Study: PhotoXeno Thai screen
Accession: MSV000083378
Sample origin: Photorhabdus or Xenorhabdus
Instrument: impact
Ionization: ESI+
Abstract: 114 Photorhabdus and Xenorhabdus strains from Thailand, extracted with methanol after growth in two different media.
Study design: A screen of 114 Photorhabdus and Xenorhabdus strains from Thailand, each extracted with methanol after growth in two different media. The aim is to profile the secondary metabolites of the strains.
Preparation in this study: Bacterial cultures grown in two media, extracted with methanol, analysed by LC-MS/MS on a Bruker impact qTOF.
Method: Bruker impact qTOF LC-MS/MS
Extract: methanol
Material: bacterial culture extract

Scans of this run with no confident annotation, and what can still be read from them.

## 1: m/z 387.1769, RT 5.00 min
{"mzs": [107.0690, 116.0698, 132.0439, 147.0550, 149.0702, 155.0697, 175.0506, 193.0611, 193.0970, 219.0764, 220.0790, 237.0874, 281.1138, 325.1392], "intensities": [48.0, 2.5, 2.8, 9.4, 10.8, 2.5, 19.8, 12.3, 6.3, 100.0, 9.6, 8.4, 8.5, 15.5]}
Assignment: Tentative composition C17H27N2O8+.
Peak assignments: 107.0690 C4H11O3+ | 147.0550 C8H7N2O+ | 149.0702 C8H9N2O+ | 175.0506 C9H7N2O2+ | 193.0611 C9H9N2O3+ | 193.0970 C10H13N2O2+ | 281.1138 C13H17N2O5+ | 325.1392 C15H21N2O6+

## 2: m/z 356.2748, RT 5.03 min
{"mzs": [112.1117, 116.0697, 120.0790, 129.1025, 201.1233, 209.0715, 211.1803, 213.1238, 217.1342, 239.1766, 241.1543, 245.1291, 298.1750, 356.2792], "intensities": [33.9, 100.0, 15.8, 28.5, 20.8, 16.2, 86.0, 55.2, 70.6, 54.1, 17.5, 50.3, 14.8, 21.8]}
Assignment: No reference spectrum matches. No confident formula. By mass alone: 116.0697 C5H10NO2+, 112.1117 C7H14N+.

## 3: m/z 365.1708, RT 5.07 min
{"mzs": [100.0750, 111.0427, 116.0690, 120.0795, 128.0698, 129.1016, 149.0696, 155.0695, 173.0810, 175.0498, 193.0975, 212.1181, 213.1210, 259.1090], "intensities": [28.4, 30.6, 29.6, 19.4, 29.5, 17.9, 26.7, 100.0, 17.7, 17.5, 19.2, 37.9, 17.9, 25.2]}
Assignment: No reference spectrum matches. No confident formula. By mass alone: 116.0690 C5H10NO2+.
